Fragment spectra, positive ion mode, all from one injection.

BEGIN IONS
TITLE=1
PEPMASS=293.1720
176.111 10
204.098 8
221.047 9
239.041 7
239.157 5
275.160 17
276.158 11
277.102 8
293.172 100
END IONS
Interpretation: Composition C15H26NaO4+; not identified further. A better scan would help confirm this. It comes off at 2.9 min.

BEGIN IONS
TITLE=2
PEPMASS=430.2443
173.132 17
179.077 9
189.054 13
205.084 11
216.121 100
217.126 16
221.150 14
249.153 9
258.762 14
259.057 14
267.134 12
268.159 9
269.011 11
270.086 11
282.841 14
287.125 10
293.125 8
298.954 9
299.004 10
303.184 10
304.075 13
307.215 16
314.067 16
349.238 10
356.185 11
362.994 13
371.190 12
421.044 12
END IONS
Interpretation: Tentative composition C22H32N5O4+. It comes off at 3.3 min.
Annotated peaks: 173.132 C13H17+; 179.077 C4H11N4O4+; 189.054 C11H9O3+; 205.084 C10H11N3O2+•; 221.150 C9H21N2O4+; 267.134 C13H19N2O4+; 270.086 C14H12N3O3+; 293.125 C13H17N4O4+; 303.184 C21H23N2+; 307.215 C18H29NO3+•

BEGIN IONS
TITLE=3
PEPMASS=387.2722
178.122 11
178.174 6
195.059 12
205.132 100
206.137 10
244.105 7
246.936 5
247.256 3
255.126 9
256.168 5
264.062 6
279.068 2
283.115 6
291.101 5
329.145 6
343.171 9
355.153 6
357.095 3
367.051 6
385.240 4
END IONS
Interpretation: Composition C20H36N4NaO2+; not identified further. A better scan would help confirm this. It comes off at 3.6 min.
Annotated peaks: 178.122 C11H16NO+; 205.132 C10H18N2NaO+; 244.105 C11H15N3NaO2+; 256.168 C15H23NNaO+

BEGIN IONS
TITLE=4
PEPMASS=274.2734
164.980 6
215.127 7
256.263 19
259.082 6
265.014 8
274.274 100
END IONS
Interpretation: Ion C16H36NO2+, likely [M+H]+ of C16H35NO2; structure open. It comes off at 5.3 min.

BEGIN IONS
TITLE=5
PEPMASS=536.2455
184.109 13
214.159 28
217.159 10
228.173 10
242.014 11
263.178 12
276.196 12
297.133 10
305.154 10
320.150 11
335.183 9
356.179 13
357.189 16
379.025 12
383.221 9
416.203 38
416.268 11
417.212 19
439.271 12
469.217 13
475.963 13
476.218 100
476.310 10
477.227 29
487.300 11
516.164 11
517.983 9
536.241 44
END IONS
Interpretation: Tentative composition C25H39NNaO10+. A better scan would help confirm this. It comes off at 5.7 min.

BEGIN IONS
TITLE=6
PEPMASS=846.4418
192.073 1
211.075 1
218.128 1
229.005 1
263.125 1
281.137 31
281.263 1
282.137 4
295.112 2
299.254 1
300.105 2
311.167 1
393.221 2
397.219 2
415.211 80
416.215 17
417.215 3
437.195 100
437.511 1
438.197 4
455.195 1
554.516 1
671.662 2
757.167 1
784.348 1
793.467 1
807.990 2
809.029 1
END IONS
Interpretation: Tentative composition C48H64NO12+. Another ion of the same compound would help confirm this. It comes off at 5.8 min.
Annotated peaks: 281.137 C15H21O5+; 415.211 C24H31O6+; 437.195 C26H29O6+

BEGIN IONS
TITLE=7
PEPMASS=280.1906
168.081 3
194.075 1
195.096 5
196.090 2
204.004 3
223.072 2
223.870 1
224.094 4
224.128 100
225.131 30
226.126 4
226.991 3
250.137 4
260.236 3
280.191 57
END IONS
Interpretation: Ion C16H26NO3+, likely [M+H]+ of C16H25NO3; structure open. A better scan would help confirm this. It comes off at 6.4 min.
Annotated peaks: 224.128 C12H18NO3+; 280.191 precursor

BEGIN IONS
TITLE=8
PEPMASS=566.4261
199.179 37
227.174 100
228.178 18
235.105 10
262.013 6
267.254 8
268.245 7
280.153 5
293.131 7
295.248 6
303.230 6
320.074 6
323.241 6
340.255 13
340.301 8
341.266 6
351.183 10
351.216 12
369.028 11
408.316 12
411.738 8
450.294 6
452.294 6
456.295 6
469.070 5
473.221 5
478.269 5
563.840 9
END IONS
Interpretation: Ion C30H56N5O5+, likely [M+H]+ of C30H55N5O5; structure open. A better scan would help confirm this. It comes off at 6.7 min.
Annotated peaks: 199.179 C11H23N2O+; 267.254 C15H31N4+; 293.131 C23H17+; 295.248 C16H31N4O+; 340.255 C13H34N5O5+; 340.301 C24H38N+; 351.216 C20H31O5+; 408.316 C18H42N5O5+; 450.294 C24H40N3O5+
Ranked candidates for C30H55N5O5 [M+H]+: 0.13 CC(C)CC1NC(=O)C(CC(C)C)NC(=O)C(CC(C)C)NC(=O)C(CC(C)C)NC(=O)C(CC(C)C)NC1=O; 0.08 Cyclo-(L-Ile-Leu-Leu-Leu-Leu), CCC(C)C1NC(=O)C(CC(C)C)NC(=O)C(CC(C)C)NC(=O)C(CC(C)C)NC(=O)C(CC(C)C)NC1=O; 0.07 Viscumamide, CCC(C)C1NC(=O)C(CC(C)C)NC(=O)C(C(C)CC)NC(=O)C(CC(C)C)NC(=O)C(CC(C)C)NC1=O; 0.05 Clavatustide C, CCC(C)C1NC(=O)C(CC(C)C)NC(=O)C(CC(C)C)NC(=O)C(CC(C)C)NC(=O)C(C(C)CC)NC1=O; 0.67 none of these

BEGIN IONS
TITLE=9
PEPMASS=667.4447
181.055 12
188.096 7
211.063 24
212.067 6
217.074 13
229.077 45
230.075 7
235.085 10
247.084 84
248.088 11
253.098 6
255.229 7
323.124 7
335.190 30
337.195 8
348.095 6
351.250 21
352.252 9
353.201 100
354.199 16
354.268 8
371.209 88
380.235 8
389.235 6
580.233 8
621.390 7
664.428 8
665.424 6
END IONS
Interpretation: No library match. Ranked ion formulas (unconfirmed): C36H64N2O7P+ (score 0.10, explains 90%). It comes off at 7.0 min.

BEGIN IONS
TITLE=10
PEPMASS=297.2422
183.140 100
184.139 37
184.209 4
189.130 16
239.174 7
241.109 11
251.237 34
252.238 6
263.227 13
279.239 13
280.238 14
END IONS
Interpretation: Composition C18H33O3+; not identified further. A better scan would help confirm this. Much of the strong signal is not assigned to this ion. It comes off at 7.1 min.

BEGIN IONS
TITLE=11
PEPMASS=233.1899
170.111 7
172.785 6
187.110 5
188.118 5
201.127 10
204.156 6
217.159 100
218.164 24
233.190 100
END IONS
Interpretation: Tentative composition C16H25O+. It comes off at 7.2 min.
Annotated peaks: 217.159 C15H21O+; 233.190 precursor

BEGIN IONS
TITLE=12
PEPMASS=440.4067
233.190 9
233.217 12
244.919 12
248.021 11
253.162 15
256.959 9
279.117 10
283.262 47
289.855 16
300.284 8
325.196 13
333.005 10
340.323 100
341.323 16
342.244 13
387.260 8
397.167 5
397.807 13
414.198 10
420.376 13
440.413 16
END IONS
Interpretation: Composition C27H54NO3+; not identified further. A better scan would help confirm this. It comes off at 7.4 min.

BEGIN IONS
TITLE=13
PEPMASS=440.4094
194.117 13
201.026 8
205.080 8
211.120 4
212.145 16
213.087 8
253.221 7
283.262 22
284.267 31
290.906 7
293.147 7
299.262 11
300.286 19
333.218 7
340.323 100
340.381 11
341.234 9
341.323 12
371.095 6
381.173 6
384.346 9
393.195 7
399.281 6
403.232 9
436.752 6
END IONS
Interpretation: Tentative composition C27H54NO3+. It comes off at 7.4 min.

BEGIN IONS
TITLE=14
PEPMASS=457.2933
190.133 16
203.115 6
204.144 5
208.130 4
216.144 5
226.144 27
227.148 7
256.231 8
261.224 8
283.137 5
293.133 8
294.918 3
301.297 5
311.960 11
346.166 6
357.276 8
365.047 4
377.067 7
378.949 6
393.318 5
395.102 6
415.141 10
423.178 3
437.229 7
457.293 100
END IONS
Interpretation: Tentative composition C28H41O5+. A better scan would help confirm this. It comes off at 7.6 min.

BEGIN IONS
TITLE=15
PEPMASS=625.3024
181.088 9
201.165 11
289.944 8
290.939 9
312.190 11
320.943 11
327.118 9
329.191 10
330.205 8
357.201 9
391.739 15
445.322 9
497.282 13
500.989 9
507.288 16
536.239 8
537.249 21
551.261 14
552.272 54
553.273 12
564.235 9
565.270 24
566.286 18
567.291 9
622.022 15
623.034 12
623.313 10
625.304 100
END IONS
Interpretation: Ion C36H41N4O6+, likely [M+H]+ of C36H40N4O6; structure open. A better scan would help confirm this. It comes off at 7.9 min.
Annotated peaks: 181.088 C13H11N+•; 327.118 C26H15+; 329.191 C24H25O+; 357.201 C17H29N2O6+; 536.239 C32H32N4O4+•; 537.249 C32H33N4O4+; 552.272 C35H38NO5+; 564.235 C35H34NO6+; 565.270 C35H37N2O5+; 566.286 C34H38N4O4+•; 625.304 precursor
Ranked candidates for C36H40N4O6 [M+H]+: 0.05 COC(=O)CCC1=C(C)c2cc3[nH]c(cc3C)cc3[nH]c(cc4nc(cc1n2)C(CCC(=O)OC)=C4C)c(CCC(=O)OC)c3C; 0.04 COC(=O)CCc1c2[nH]c(c1C)C=c1[nH]c(c(C)c1C(C)=O)=Cc1[nH]c(c(C)c1C(C)=O)C=c1[nH]c(c(CCC(=O)OC)c1C)=C2; 0.04 CCC1=C(C)C2=CC3=C(C=CO)C(C)(O)C(=CC4=NC(=CC5=NC(=CC1=N2)C(C)=C5CCC(=O)OC)C(CCC(=O)OC)=C4C)N3; 0.87 none of these

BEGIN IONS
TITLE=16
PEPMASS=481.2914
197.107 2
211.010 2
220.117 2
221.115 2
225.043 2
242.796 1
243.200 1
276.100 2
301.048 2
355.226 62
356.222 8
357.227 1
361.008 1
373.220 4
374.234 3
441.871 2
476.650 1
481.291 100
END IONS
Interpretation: Tentative composition C28H42NaO5+. Another ion of the same compound would help confirm this. It comes off at 8.0 min.
Annotated peaks: 355.226 C23H31O3+; 481.291 precursor

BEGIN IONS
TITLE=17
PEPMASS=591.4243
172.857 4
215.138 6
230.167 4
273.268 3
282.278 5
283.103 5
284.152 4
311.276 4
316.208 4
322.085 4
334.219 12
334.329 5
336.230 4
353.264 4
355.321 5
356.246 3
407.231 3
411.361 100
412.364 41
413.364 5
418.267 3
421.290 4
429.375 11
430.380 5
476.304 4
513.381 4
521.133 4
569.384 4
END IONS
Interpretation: Ion C35H59O7+, likely [M+H]+ of C35H58O7; structure open. A better scan would help confirm this. It comes off at 8.0 min.
Annotated peaks: 355.321 C22H43O3+; 411.361 C29H47O+

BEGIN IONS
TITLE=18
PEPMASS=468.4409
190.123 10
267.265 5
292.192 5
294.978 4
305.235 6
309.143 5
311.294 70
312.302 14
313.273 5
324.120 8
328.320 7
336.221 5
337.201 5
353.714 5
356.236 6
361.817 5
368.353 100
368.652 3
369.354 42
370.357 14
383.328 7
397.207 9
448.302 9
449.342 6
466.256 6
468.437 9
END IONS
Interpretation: Composition C29H58NO3+; not identified further. A better scan would help confirm this. It comes off at 8.1 min.
Annotated peaks: 311.294 C20H39O2+; 313.273 C19H37O3+; 328.320 C20H42NO2+; 368.353 C23H46NO2+; 468.437 precursor

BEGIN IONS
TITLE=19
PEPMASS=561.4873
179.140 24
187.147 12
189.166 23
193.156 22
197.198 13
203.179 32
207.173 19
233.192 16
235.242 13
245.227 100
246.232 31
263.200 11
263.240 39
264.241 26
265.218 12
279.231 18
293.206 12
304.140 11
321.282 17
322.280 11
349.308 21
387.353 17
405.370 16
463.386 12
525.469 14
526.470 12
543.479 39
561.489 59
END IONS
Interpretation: Composition C36H65O4+; not identified further. It comes off at 8.1 min.

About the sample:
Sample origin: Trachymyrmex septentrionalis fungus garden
Instrument: maXis
Method: C18 reversed phase, ESI, maXis Q-TOF
Material: fungus garden
Extract: dichloromethane/methanol
Project: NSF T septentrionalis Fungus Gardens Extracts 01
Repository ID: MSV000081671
